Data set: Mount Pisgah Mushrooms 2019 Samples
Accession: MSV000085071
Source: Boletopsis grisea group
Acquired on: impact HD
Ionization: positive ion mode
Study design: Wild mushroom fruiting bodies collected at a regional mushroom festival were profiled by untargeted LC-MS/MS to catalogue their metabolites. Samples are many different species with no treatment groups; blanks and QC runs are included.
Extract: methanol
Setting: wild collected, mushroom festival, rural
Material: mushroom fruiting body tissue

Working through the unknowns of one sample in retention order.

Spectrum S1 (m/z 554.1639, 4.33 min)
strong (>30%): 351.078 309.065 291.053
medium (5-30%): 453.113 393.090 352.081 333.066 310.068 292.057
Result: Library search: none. Formula candidates: C32H28NO6S+ (94% of fragment height).

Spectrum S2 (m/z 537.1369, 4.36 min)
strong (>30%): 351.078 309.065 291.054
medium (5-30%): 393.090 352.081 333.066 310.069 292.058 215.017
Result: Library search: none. Formula candidates: C24H29N2O8S2+ (100% of fragment height).

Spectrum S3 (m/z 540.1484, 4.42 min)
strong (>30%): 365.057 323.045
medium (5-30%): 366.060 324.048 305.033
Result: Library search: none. Formula candidates: C20H31NO14P+ (100% of fragment height).

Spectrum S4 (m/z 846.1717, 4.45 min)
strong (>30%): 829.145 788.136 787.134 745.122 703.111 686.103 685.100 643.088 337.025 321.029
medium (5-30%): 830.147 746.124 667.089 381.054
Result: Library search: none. No confident formula. Mass differences fit NH3 to 829.145, C8H13NO5 to 643.088.

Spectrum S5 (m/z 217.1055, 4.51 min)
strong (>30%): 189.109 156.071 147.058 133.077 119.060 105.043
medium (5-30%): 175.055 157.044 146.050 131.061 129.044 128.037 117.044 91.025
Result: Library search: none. No confident formula. Mass differences fit CO to 189.109. Small ions: 119.060 C7H7N2+.

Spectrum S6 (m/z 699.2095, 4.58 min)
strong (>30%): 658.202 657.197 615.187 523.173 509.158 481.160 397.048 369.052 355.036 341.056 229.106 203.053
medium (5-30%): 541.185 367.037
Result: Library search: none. No confident formula. Mass differences fit C2H2O to 657.197.

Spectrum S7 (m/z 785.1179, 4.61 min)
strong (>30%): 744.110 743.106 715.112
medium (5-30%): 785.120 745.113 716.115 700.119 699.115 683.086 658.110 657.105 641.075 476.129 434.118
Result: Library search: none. No confident formula. Mass differences fit C2H2O to 743.106, C3H2O3 to 699.115.

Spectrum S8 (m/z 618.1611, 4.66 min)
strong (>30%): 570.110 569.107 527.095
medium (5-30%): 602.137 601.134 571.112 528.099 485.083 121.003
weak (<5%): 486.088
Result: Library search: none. No confident formula. Mass differences fit NH3 to 601.134, C3H9NO2 to 527.095.

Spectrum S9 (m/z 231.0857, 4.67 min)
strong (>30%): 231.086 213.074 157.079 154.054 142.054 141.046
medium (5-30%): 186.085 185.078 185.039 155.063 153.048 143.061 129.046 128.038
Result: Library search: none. No confident formula. Mass differences fit H2O to 213.074.

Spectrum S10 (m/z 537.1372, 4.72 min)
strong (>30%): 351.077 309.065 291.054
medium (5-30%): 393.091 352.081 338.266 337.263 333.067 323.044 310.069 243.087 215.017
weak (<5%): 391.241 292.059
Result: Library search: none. Formula candidates: C24H29N2O8S2+ (84% of fragment height).

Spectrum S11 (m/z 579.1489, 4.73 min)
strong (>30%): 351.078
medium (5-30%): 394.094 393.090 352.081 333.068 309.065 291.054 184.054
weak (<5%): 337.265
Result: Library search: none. Formula candidates: C25H27N2O14+ (92% of fragment height).

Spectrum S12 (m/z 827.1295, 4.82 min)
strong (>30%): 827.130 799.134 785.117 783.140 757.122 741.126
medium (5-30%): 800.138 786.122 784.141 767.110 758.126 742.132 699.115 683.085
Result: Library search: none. No confident formula. Mass differences fit CO to 799.134, C2H2O to 785.117, CO2 to 783.140, C3H2O3 to 741.126.

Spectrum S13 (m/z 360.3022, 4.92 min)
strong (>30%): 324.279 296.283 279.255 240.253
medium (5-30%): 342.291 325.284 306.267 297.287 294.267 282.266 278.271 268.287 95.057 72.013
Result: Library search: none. No confident formula. Mass differences fit H2O to 342.291, 2 H2O to 324.279.

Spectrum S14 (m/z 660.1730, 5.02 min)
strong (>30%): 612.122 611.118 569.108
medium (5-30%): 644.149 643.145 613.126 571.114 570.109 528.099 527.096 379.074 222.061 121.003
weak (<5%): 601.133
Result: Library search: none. No confident formula. Mass differences fit NH3 to 643.145, C3H9NO2 to 569.108.

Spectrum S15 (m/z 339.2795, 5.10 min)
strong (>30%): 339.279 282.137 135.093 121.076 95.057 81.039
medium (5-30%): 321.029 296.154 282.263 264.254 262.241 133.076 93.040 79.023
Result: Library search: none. No confident formula. Small ions: 133.076 C8H9N2+, 121.076 C7H9N2+.
